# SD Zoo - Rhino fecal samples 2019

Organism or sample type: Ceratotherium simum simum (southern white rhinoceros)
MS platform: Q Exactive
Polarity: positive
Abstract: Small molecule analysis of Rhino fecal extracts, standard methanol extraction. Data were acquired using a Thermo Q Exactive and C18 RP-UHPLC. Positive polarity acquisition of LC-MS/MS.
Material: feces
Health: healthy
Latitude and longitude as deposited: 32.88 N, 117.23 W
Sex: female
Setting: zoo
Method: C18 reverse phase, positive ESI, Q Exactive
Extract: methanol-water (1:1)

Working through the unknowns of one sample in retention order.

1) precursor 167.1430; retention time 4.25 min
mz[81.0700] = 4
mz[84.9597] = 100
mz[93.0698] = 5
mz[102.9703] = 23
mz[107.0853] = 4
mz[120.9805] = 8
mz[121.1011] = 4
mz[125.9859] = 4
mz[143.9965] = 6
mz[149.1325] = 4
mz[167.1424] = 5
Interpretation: Composition C11H19O+; not identified further. Some main peaks are unassigned, so the spectrum may be mixed.

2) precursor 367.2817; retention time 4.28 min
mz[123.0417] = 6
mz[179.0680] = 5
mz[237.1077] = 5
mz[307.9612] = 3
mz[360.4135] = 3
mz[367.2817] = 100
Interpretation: Tentative composition C20H40NaO4+. Estimated probability 0.68.
Annotated peaks: m/z 123.0417 C5H8NaO2+; m/z 367.2817 C20H40NaO4+ (precursor)

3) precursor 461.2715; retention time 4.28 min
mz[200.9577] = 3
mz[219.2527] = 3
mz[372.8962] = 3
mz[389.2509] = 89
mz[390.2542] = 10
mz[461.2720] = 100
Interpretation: C21H42NaO9+; most likely C21H42O9 as [M+Na]+. No structure assigned. This scan alone may not settle the call. Estimated probability 0.73.
Structure candidates for C21H42O9 [M+Na]+, most likely first: CC(O)COC(C)COC(C)COC(C)COC(C)COC(C)COCCC(=O)O (0.17); CC(O)COC(C)COC(C)COC(C)COC(C)COC(C)COC(C)C(=O)O (in silico) (0.08); none of these (0.75)
Annotated peaks: m/z 389.2509 C18H38NaO7+ loss of C3H4O2; m/z 461.2720 C21H42NaO9+ (precursor)

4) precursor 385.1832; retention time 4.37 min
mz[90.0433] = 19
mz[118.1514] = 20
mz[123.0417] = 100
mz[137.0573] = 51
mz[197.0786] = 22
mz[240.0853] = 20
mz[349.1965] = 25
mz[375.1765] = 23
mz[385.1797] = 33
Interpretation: C17H30NaO8+; most likely C17H30O8 as [M+Na]+. No structure assigned. This scan alone may not settle the call. Estimated probability 0.77.
Annotated peaks: m/z 123.0417 C5H8NaO2+; m/z 137.0573 C6H10NaO2+; m/z 197.0786 C8H14NaO4+; m/z 385.1797 C17H30NaO8+ (precursor)

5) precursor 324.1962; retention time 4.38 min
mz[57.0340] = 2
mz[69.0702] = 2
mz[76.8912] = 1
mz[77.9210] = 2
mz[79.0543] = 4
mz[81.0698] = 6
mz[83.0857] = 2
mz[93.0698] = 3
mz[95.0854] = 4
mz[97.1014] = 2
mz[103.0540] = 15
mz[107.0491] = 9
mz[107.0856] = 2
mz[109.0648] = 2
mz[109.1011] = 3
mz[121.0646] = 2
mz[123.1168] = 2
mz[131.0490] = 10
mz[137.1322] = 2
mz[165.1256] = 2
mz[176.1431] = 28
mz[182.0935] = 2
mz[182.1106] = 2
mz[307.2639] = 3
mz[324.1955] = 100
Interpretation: Tentative composition C21H26NO2+. This scan alone may not settle the call. Estimated probability 0.88.
Annotated peaks: m/z 57.0340 C3H5O+; m/z 69.0702 C5H9+; m/z 79.0543 C6H7+; m/z 81.0698 C6H9+; m/z 83.0857 C6H11+; m/z 93.0698 C7H9+; m/z 95.0854 C7H11+; m/z 97.1014 C7H13+; m/z 103.0540 C8H7+; m/z 107.0491 C7H7O+; m/z 107.0856 C8H11+; m/z 109.0648 C7H9O+; m/z 109.1011 C8H13+; m/z 121.0646 C8H9O+; m/z 123.1168 C9H15+; m/z 131.0490 C9H7O+; m/z 137.1322 C10H17+; m/z 176.1431 C12H18N+; m/z 324.1955 C21H26NO2+ (precursor)

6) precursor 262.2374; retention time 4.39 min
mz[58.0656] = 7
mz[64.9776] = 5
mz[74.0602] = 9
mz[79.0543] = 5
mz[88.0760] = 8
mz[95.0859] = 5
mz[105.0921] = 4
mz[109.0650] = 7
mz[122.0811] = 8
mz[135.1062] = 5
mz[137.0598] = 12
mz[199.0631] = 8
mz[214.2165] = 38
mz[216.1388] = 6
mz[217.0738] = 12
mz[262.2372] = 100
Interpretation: Tentative composition C14H32NO3+. Estimated probability 0.70.
Structure candidates for C14H32NO3 [M]+, most likely first: CCCCCCCCCC[N+](CO)(CO)CCO (in silico) (0.11); CCCCCCCCCC[N+](O)(CCO)CCO (in silico) (0.06); none of these (0.83)
Annotated peaks: m/z 58.0656 C3H8N+; m/z 74.0602 C3H8NO+; m/z 79.0543 C6H7+; m/z 88.0760 C4H10NO+; m/z 95.0859 C7H11+; m/z 109.0650 C7H9O+; m/z 122.0811 C4H12NO3+; m/z 214.2165 C13H28NO+ loss of CH4O2; m/z 262.2372 C14H32NO3+ (precursor)

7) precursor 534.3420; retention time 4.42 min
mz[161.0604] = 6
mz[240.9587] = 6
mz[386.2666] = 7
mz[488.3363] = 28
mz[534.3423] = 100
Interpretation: Tentative composition C30H48NO7+. This scan alone may not settle the call. Estimated probability 0.84.
Structure candidates for C30H44O7 [M+NH4]+, most likely first: Ganoderic acid A, CC(CC(=O)CC(C)C1CC(O)C2(C)C3=C(C(=O)CC12C)C1(C)CCC(=O)C(C)(C)C1CC3O)C(=O)O (0.17); none of these (0.83)
Annotated peaks: m/z 161.0604 C10H9O2+; m/z 488.3363 C29H46NO5+ loss of CH2O2; m/z 534.3423 C30H48NO7+ (precursor)

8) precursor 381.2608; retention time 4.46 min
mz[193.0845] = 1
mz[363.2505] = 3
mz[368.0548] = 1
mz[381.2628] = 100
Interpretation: Tentative composition C20H38NaO5+. This scan alone may not settle the call. Estimated probability 0.72.
Annotated peaks: m/z 363.2505 C20H36NaO4+ loss of H2O; m/z 381.2628 C20H38NaO5+ (precursor)

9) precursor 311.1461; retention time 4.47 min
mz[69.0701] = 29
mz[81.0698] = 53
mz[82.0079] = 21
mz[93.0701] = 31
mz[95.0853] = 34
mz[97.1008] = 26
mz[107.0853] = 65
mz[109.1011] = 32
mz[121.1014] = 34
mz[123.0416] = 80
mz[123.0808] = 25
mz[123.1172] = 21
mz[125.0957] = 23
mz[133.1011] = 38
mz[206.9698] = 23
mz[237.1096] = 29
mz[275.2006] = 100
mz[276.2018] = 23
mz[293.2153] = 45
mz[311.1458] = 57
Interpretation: Tentative composition C14H24NaO6+. This spectrum alone may not be enough to confirm it. Estimated probability 0.77.
Annotated peaks: m/z 69.0701 C5H9+; m/z 81.0698 C6H9+; m/z 93.0701 C7H9+; m/z 95.0853 C7H11+; m/z 97.1008 C7H13+; m/z 107.0853 C8H11+; m/z 109.1011 C8H13+; m/z 121.1014 C9H13+; m/z 123.0416 C5H8NaO2+; m/z 123.0808 C8H11O+; m/z 123.1172 C9H15+; m/z 125.0957 C8H13O+; m/z 133.1011 C10H13+; m/z 237.1096 C11H18NaO4+ loss of C3H6O2; m/z 311.1458 C14H24NaO6+ (precursor)

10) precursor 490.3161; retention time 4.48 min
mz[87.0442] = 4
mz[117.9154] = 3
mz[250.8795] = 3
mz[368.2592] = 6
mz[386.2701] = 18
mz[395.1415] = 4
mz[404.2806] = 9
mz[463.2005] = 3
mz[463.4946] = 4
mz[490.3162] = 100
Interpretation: Tentative composition C28H44NO6+. This scan alone may not settle the call.

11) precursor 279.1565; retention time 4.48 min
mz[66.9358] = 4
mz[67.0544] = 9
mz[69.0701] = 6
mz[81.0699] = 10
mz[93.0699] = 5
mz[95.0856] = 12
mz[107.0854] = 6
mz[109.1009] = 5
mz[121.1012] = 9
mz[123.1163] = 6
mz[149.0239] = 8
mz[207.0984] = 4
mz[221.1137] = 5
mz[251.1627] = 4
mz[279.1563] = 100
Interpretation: Tentative composition C14H24NaO4+. Estimated probability 0.56.
Annotated peaks: m/z 67.0544 C5H7+; m/z 69.0701 C5H9+; m/z 81.0699 C6H9+; m/z 93.0699 C7H9+; m/z 95.0856 C7H11+; m/z 107.0854 C8H11+; m/z 109.1009 C8H13+; m/z 121.1012 C9H13+; m/z 123.1163 C9H15+; m/z 207.0984 C10H16NaO3+ loss of C4H8O; m/z 221.1137 C11H18NaO3+ loss of C3H6O; m/z 279.1563 C14H24NaO4+ (precursor)

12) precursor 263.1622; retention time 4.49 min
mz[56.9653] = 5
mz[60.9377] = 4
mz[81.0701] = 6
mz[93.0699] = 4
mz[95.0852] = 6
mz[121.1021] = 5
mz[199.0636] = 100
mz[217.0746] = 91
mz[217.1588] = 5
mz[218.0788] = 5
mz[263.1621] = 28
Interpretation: By mass alone: 95.0852 C7H11+, 81.0701 C6H9+.

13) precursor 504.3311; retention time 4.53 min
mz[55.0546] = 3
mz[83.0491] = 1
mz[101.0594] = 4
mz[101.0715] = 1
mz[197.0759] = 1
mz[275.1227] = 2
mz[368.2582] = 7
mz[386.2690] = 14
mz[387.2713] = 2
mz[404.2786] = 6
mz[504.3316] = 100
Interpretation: C29H46NO6+; most likely C29H45NO6 as [M+H]+. No structure assigned. Estimated probability 0.76.
Annotated peaks: m/z 55.0546 C4H7+; m/z 83.0491 C5H7O+; m/z 101.0594 C5H9O2+; m/z 368.2582 C24H34NO2+; m/z 386.2690 C24H36NO3+; m/z 404.2786 C24H38NO4+; m/z 504.3316 C29H46NO6+ (precursor)

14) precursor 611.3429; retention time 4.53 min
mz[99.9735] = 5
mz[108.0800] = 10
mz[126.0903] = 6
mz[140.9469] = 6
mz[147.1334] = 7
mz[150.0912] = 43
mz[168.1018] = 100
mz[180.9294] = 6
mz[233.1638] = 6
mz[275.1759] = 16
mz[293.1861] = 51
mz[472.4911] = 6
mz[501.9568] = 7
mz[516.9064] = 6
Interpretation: C33H47N4O7+; most likely C33H46N4O7 as [M+H]+. No structure assigned. Class: Tetrapyrroles and derivatives. This scan alone may not settle the call. Estimated probability 0.79.
Annotated peaks: m/z 108.0800 C7H10N+; m/z 150.0912 C9H12NO+; m/z 168.1018 C9H14NO2+; m/z 233.1638 C14H21N2O+; m/z 275.1759 C16H23N2O2+; m/z 293.1861 C16H25N2O3+

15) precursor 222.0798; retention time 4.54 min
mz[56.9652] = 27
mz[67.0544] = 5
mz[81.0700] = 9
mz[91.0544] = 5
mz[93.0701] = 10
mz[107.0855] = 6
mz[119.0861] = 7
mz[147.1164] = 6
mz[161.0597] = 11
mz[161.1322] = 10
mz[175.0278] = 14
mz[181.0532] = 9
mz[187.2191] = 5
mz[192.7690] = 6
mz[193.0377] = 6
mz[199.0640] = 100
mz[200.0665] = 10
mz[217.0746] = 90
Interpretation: Likely calcium adduct ion: CaC10H16NO2+. Estimated probability 0.53.

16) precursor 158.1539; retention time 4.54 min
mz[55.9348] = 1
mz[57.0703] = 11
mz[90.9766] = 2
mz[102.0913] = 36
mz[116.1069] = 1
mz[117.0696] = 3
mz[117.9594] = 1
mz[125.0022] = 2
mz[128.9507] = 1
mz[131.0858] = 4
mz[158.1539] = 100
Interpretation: C9H20NO+; most likely C9H19NO as [M+H]+. No structure assigned. This scan alone may not settle the call. Estimated probability 0.92.
Structure candidates for C9H19NO [M+H]+, most likely first: 3-methyl-N-(2-methylpropyl)butanamide, CC(C)CNC(=O)CC(C)C (0.04); N,N-dibutylformamide, CCCCN(C=O)CCCC (0.04); N-(2-methylpropyl)pentanamide, CCCCC(=O)NCC(C)C (0.04); none of these (0.88)
Annotated peaks: m/z 57.0703 C4H9+; m/z 102.0913 C5H12NO+ loss of C4H8; m/z 158.1539 C9H20NO+ (precursor)
